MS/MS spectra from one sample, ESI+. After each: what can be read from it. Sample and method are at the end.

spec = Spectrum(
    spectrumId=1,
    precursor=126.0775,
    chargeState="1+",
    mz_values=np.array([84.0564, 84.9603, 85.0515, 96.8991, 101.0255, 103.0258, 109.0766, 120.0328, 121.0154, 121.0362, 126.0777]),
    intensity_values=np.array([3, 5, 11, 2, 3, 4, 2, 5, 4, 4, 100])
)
Composition C4H8N5+; not identified further. Retention 1369 s. CE 35.

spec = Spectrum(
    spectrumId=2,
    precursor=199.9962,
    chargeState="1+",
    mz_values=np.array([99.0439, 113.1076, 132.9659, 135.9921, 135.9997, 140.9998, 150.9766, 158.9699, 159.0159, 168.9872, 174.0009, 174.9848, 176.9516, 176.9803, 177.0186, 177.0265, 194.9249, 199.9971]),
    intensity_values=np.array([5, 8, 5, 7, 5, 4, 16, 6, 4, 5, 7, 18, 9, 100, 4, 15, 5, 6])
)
Reads as inorganic or metal-containing ion. Estimated probability 0.80. Retention 1370 s. CE 35.

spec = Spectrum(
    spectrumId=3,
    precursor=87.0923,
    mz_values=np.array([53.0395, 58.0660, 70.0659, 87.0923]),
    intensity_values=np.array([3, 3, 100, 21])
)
Ion C4H11N2+, likely [M+H]+ of C4H10N2; structure open. Estimated probability 0.85. Retention 1371 s. CE 35.
Possible structures for C4H10N2 [M+H]+ (probability): 2-methylprop-1-ene-1,1-diamine, CC(C)=C(N)N 11%; 1-imino-2-methylpropan-2-amine, CC(C)(N)C=N 4%; but-3-ene-1,1-diamine, C=CCC(N)N 4%; 2-(methylideneamino)propan-2-amine, C=NC(C)(C)N 4%; pyrrolidin-3-amine, NC1CCNC1 3%; other 74%
Annotated peaks: m/z 87.0923 C4H11N2+ (precursor); m/z 70.0659 C4H8N+

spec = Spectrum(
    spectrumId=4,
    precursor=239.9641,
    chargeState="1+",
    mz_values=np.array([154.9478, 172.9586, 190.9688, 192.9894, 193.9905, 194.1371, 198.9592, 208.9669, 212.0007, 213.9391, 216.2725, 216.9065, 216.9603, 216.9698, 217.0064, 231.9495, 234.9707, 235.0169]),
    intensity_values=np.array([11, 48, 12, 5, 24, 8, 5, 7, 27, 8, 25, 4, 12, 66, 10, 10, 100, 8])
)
Reads as inorganic or metal-containing ion. Estimated probability 0.80. Retention 1372 s. CE 35.

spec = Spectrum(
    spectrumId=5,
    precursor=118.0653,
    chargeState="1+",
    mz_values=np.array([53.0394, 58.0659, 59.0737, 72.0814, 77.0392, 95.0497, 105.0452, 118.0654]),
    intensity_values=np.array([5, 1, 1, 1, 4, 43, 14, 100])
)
Tentative composition C8H8N+. Retention 1373 s. CE 35.

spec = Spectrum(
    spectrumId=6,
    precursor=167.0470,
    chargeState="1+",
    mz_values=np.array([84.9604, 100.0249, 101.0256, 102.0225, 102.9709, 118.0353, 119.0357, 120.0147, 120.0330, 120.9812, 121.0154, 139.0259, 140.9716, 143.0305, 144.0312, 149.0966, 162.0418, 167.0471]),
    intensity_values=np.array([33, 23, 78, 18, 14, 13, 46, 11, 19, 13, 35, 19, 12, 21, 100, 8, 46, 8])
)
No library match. No formula scored well. Retention 1374 s. CE 35.

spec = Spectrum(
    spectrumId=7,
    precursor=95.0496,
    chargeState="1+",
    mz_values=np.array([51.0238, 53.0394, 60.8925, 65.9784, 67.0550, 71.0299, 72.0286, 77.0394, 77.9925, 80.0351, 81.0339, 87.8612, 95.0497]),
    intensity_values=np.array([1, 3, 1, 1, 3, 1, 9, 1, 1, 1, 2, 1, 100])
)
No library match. No formula scored well. Losses from the precursor: H2O to 77.0394, CO to 67.0550, C2H2O to 53.0394. Small ions: 81.0339 C5H5O+. Retention 1374 s. CE 35.

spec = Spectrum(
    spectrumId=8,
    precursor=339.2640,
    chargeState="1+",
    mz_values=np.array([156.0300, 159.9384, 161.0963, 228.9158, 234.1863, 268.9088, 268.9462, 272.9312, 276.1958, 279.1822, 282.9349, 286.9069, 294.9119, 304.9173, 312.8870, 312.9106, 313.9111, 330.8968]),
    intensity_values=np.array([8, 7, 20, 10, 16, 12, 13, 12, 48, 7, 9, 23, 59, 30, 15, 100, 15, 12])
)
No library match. No formula scored well. Retention 1374 s. CE 35.

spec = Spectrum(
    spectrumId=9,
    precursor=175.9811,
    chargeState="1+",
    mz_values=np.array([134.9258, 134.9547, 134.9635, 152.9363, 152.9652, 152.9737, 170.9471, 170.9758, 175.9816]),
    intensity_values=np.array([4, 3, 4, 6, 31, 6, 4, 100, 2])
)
Reads as inorganic or metal-containing ion. Estimated probability 0.80. Retention 1375 s. CE 35.

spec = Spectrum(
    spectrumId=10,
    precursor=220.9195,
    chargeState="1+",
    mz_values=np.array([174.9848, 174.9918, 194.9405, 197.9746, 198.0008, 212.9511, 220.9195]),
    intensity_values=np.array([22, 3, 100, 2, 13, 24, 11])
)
Reads as inorganic or metal-containing ion. Estimated probability 0.80. Retention 1376 s. CE 35.

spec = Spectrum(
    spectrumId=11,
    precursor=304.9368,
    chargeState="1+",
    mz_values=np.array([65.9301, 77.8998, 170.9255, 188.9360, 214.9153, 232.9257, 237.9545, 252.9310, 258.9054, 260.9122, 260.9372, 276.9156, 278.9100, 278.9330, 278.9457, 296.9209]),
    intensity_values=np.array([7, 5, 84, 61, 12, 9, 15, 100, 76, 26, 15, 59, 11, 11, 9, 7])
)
Reads as inorganic or metal-containing ion. Estimated probability 0.80. Retention 1378 s. CE 35.

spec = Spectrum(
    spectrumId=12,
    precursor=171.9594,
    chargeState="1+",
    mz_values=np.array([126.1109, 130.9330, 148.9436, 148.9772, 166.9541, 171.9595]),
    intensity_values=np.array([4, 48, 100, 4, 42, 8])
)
Reads as inorganic or metal-containing ion. Estimated probability 0.80. Retention 1379 s. CE 35.

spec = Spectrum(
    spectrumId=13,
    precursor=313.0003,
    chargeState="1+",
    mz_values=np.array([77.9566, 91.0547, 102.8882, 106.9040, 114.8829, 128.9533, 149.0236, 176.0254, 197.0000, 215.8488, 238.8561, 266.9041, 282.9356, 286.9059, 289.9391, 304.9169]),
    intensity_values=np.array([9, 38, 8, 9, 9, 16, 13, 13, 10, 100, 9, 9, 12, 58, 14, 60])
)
Reads as inorganic or metal-containing ion. Estimated probability 0.65. Retention 1379 s. CE 35.

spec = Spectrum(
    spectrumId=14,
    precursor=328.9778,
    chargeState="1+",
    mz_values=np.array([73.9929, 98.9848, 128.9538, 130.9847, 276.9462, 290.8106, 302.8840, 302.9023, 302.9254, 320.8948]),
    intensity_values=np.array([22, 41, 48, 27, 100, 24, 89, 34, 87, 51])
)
Reads as inorganic or metal-containing ion. Estimated probability 0.80. Retention 1380 s. CE 35.

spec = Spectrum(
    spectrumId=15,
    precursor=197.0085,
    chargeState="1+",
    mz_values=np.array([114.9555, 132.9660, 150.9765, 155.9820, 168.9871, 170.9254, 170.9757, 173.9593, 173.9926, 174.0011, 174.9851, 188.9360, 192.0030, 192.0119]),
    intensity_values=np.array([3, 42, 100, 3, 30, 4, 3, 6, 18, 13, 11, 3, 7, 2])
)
Reads as inorganic or metal-containing ion. Estimated probability 0.80. Retention 1380 s. CE 35.

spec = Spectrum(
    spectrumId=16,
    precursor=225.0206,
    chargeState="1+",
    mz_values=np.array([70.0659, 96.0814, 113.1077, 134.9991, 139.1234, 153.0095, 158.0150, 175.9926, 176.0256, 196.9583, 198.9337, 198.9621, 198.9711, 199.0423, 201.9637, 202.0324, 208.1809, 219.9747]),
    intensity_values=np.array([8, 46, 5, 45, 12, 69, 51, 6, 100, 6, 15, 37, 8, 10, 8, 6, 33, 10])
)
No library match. No formula scored well. Retention 1381 s. CE 35.

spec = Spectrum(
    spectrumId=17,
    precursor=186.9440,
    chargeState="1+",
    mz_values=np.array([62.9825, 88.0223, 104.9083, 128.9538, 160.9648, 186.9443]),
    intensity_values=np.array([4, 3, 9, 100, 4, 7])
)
Reads as inorganic or metal-containing ion. Estimated probability 0.80. Retention 1382 s. CE 35.

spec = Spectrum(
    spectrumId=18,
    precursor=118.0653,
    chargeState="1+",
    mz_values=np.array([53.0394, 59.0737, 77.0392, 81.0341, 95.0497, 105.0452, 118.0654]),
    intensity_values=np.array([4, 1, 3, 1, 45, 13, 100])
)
Tentative composition C8H8N+. Retention 1384 s. CE 35.

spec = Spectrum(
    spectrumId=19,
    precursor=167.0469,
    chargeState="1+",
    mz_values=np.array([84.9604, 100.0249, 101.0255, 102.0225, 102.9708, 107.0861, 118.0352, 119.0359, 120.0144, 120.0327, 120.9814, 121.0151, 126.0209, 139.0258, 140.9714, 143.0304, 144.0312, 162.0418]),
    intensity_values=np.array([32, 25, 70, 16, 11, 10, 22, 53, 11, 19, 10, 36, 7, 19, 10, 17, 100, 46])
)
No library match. No formula scored well. The spectrum may be mixed. Retention 1385 s. CE 35.

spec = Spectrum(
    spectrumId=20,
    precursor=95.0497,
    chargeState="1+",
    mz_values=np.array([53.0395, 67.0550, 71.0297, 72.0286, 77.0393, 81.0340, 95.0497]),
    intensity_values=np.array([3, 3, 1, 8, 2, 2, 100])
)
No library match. No formula scored well. Losses from the precursor: H2O to 77.0393, CO to 67.0550, C2H2O to 53.0395. Small ions: 81.0340 C5H5O+, 77.0393 C6H5+. Retention 1386 s. CE 35.

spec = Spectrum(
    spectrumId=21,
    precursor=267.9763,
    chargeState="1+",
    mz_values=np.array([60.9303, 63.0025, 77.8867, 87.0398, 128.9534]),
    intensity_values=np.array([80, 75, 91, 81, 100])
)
Reads as inorganic or metal-containing ion. Estimated probability 0.65. Retention 1386 s. CE 35.

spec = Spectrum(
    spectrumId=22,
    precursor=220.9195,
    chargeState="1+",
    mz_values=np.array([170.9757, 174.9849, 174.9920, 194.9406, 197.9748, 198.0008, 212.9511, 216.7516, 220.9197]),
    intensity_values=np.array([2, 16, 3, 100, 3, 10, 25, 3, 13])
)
Reads as inorganic or metal-containing ion. Estimated probability 0.80. Retention 1387 s. CE 35.

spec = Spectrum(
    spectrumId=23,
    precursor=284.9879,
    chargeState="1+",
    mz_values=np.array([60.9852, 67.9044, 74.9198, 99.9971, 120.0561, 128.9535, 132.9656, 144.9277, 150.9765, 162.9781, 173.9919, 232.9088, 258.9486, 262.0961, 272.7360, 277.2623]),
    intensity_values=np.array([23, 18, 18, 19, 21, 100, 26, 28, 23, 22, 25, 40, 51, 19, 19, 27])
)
Reads as inorganic or metal-containing ion. Estimated probability 0.65. Retention 1392 s. CE 35.

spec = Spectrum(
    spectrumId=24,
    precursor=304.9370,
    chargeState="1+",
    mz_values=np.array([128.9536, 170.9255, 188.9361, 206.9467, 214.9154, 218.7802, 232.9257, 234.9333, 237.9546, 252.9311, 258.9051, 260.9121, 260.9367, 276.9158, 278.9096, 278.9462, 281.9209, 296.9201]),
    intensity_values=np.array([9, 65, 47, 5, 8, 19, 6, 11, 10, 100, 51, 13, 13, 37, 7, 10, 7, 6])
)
Reads as inorganic or metal-containing ion. Estimated probability 0.80. Retention 1393 s. CE 35.

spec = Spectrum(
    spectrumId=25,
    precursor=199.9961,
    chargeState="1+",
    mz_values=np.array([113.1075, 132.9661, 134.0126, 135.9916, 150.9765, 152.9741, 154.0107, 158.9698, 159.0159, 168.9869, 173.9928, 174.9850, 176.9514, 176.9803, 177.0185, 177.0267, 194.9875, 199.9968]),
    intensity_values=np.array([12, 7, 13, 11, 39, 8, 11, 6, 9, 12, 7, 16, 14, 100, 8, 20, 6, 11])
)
Reads as inorganic or metal-containing ion. Estimated probability 0.80. Retention 1393 s. CE 35.

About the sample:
Mass spectrometer: Q Exactive
Run details: latitude and longitude as deposited: 48.15 N, 123.01 W; treatment: 13C7,15N-labelled homarine; material: marine particulate matter on filter; setting: Puget Sound seawater, 8 m depth, summer; method: HILIC positive mode DDA; dose: 90 nM; time: 6 hours
Study: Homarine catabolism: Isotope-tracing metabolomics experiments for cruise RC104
